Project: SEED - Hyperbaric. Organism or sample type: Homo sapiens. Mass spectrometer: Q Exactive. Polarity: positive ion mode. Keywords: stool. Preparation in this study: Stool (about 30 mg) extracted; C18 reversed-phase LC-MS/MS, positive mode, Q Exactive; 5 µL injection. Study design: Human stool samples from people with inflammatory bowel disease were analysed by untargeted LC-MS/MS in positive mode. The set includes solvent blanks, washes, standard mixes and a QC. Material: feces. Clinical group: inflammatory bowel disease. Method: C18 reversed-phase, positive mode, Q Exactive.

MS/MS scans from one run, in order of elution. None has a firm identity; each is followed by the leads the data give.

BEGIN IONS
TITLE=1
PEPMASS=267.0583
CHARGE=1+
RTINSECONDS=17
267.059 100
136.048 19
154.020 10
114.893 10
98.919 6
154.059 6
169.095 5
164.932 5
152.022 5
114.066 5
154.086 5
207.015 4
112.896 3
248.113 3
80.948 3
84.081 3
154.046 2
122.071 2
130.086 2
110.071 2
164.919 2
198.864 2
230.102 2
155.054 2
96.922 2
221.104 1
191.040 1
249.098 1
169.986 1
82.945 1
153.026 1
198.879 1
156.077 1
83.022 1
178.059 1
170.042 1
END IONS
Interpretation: Small ions: 114.066 C4H8N3O+, 84.081 C5H10N+. No formula scored well. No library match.

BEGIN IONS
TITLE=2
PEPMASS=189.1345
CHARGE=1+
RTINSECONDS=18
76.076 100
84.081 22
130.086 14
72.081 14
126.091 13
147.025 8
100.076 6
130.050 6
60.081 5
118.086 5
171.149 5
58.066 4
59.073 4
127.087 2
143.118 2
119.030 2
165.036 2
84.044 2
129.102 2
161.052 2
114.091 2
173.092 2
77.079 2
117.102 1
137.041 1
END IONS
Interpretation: Ion formula probably C7H17N4O2+. Confidence 0.79.

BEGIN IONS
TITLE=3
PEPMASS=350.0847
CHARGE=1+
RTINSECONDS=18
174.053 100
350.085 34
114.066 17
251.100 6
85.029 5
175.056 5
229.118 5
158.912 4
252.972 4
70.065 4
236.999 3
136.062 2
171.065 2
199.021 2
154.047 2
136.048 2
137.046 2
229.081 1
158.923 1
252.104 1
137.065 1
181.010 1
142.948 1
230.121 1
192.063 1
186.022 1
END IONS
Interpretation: Precursor loses C6H8O6 to 174.053. Likely Acetaminophen glucuronide, CC(=O)Nc1ccc(OC2OC(C(=O)O)C(O)C(O)C2O)cc1 or a close isomer (C14H17NO8, [M+Na]+). Class: Organooxygen compounds. Confidence 0.73.
Structure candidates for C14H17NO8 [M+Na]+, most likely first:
- 0.31 Acetaminophen glucuronide, CC(=O)Nc1ccc(OC2OC(C(=O)O)C(O)C(O)C2O)cc1
- 0.69 other

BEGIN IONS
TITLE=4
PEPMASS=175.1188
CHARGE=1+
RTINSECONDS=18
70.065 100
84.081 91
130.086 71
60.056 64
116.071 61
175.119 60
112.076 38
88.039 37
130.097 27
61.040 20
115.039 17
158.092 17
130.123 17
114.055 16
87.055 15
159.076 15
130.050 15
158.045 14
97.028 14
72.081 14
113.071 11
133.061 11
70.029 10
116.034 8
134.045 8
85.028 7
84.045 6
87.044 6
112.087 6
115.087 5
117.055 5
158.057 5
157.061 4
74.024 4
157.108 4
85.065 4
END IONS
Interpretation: Precursor loses NH3 to 158.092, CH3NO to 130.097. Likely Arginine, NC(N)=NCCCC(N)C(=O)O (C6H14N4O2, [M+H]+). Confidence 0.88.
Structure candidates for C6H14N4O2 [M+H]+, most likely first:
- 0.88 Arginine, NC(N)=NCCCC(N)C(=O)O
- 0.12 other

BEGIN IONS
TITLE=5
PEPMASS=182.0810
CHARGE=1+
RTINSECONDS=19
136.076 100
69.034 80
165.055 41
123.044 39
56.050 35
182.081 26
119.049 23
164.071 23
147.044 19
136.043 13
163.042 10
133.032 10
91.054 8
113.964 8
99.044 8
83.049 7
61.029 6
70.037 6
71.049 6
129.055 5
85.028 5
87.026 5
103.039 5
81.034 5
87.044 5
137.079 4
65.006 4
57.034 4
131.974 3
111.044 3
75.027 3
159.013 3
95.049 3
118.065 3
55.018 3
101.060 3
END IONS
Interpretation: Precursor loses NH3 to 165.055, H2O to 164.071, H2O + NH3 to 147.044, CH2O2 to 136.076. Likely Tyrosine, NC(Cc1ccc(O)cc1)C(=O)O (C9H11NO3, [M+H]+). Class: Carboxylic acids and derivatives. Confidence 0.89.
Structure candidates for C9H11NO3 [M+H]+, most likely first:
- 0.89 Tyrosine, NC(Cc1ccc(O)cc1)C(=O)O
- 0.11 other

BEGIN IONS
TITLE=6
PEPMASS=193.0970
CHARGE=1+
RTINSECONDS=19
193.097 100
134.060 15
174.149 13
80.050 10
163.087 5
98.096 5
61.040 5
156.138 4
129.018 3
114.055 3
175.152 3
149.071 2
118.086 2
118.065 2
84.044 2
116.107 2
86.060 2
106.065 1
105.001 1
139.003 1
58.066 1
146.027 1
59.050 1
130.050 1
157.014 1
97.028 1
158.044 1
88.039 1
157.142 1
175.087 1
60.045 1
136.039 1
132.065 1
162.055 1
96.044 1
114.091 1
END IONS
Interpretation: Precursor loses CH2O to 163.087, C2H5NO2 to 118.065. Tentatively 3-Hydroxycotinine, CN1C(=O)C(O)CC1c1cccnc1 (C10H12N2O2, [M+H]+). Class: Pyridines and derivatives. Confidence 0.56.
Structure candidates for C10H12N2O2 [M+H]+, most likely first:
- 0.56 3-Hydroxycotinine, CN1C(=O)C(O)CC1c1cccnc1
- 0.13 3-hydroxy-1-methyl-5-pyridin-4-ylpyrrolidin-2-one, CN1C(=O)C(O)CC1c1ccncc1
- 0.06 Oxoamide, CNC(=O)CCC(=O)c1cccnc1
- 0.25 other

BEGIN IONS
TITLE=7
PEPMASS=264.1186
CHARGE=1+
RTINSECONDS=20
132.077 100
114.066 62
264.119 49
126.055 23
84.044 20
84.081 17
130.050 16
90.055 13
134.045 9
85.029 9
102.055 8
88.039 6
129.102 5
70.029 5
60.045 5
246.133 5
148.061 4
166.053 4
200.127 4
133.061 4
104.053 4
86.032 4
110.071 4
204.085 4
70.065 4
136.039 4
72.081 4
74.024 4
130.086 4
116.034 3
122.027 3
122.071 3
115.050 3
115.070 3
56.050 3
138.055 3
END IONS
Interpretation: Precursor loses C5H8O4 to 132.077. Ion formula probably C9H18N3O6+. Confidence 0.70.
Structure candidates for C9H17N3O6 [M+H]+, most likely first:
- 0.11 Creatine riboside, CN(CC(=O)O)C(N)=NC1OC(CO)C(O)C1O
- 0.89 other

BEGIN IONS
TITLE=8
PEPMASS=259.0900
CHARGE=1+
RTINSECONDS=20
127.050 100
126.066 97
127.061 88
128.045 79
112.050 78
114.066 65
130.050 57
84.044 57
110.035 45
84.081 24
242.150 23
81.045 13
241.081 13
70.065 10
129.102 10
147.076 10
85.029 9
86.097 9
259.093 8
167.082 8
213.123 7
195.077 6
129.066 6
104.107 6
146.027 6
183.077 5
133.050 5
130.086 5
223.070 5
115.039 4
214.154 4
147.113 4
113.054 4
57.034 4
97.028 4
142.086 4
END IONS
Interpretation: Ion formula probably C8H16N2NaO6+. This ion alone may not settle the call. Confidence 0.80.

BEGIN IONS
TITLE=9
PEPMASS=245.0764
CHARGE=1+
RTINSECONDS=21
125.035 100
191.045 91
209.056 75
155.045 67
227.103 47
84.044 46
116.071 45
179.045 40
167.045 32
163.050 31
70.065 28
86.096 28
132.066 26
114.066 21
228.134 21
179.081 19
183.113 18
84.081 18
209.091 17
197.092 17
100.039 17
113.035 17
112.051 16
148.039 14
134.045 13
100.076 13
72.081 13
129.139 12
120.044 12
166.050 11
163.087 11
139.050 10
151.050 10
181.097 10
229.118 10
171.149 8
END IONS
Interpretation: Precursor loses 2 H2O to 209.056, 3 H2O to 191.045, C5H8O4 to 113.035. Small ions: 155.045 C6H7N2O3+, 125.035 C5H5N2O2+, 84.044 C4H6NO+. Commonly read as 84.044 (glutamate or glutamine fragment), though other structures fit. Ranked ion formulas (unconfirmed): C9H13N2O6+ 0.51. Top candidate: [M+H]+ of C9H12N2O6. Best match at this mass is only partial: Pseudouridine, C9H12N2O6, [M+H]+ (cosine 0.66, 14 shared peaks).

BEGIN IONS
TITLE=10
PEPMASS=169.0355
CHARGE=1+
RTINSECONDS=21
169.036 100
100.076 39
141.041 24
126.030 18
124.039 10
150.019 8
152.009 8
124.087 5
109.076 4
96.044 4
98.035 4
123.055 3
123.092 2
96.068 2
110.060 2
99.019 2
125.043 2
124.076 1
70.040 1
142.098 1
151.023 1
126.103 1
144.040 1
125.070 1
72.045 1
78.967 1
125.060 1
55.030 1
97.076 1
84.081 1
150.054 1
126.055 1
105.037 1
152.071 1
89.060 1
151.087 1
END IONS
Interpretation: Precursor loses NH3 to 152.009, CO to 141.041, HNCO to 126.030. Ion formula C5H5N4O3+; adduct and structure open.

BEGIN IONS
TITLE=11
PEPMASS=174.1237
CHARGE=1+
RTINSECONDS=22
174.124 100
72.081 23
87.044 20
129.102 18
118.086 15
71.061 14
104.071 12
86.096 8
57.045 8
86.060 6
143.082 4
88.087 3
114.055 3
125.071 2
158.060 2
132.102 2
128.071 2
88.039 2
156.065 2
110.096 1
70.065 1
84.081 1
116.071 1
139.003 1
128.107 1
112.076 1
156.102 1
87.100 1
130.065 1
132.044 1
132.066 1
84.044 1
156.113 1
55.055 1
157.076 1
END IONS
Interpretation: Precursor loses CH5N to 143.082, CH3NO to 129.102. Likely formula C7H15N3O2 ([M+H]+, ion C7H16N3O2+). Class: Carboxylic acids and derivatives. Confidence 0.80.
Structure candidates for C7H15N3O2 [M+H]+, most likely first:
- 0.05 CN=C(N)NC(C(=O)O)C(C)C (in silico)
- 0.04 CN=C(NC)NCCCC(=O)O (in silico)
- 0.04 NIO, CC(=N)NCCCC(N)C(=O)O
- 0.87 other

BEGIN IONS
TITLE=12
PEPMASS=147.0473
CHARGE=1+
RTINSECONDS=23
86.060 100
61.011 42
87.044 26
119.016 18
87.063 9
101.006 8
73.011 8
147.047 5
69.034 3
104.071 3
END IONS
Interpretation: Precursor loses C2H4 to 119.016. Ion formula C6H11O2S+; adduct and structure open. This ion alone may not settle the call. Much of the strong signal is not assigned to this ion.

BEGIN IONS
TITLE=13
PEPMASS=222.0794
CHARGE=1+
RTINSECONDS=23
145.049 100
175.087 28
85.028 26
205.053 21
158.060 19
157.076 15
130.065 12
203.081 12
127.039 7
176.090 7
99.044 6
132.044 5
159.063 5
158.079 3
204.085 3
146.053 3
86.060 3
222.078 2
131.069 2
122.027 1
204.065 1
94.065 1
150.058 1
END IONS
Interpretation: Precursor loses NH3 to 205.053. Ion formula probably C8H16NO4S+. The call may need more than this one scan. Confidence 0.82.

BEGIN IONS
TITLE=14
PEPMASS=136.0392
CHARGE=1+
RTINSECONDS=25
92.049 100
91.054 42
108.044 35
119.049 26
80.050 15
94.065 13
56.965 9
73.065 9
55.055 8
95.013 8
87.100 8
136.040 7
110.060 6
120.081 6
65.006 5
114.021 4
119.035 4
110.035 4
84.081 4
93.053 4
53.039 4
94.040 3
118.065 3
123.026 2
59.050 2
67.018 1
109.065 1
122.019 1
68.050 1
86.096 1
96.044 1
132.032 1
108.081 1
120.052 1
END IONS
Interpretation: Precursor loses CO to 108.044, CO2 to 92.049. Ion formula probably C7H6NO2+. Confidence 0.76.
Structure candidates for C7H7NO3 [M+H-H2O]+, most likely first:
- 0.17 5-Aminosalicylic acid, Nc1ccc(O)c(C(=O)O)c1
- 0.83 other

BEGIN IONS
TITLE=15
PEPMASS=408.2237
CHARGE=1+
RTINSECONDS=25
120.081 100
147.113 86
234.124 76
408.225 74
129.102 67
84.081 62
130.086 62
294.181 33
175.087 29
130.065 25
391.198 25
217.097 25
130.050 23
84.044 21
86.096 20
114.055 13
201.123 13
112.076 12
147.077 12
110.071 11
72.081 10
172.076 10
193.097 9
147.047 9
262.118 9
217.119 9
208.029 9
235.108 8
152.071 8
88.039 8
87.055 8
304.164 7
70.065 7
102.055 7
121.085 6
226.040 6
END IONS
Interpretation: Precursor loses NH3 to 391.198. Tentatively asparagylphenylalanyllysine, NCCCCC(NC(=O)C(Cc1ccccc1)NC(=O)C(N)CC(N)=O)C(=O)O or a related isomer (C19H29N5O5, [M+H]+). Class: Polypeptides. Confidence 0.62.
Structure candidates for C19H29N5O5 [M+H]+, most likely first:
- 0.62 asparagylphenylalanyllysine, NCCCCC(NC(=O)C(Cc1ccccc1)NC(=O)C(N)CC(N)=O)C(=O)O
- 0.38 other

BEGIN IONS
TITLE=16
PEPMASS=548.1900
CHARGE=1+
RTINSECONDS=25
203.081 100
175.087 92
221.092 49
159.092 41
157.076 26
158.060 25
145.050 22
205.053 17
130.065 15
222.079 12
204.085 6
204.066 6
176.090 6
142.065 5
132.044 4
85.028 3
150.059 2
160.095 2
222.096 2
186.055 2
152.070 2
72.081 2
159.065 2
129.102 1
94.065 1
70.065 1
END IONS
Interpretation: Small ions: 159.092 C10H11N2+, 157.076 C10H9N2+, 130.065 C9H8N+. Commonly read as 159.092 (tryptophan immonium), though other structures fit. No formula scored well. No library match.
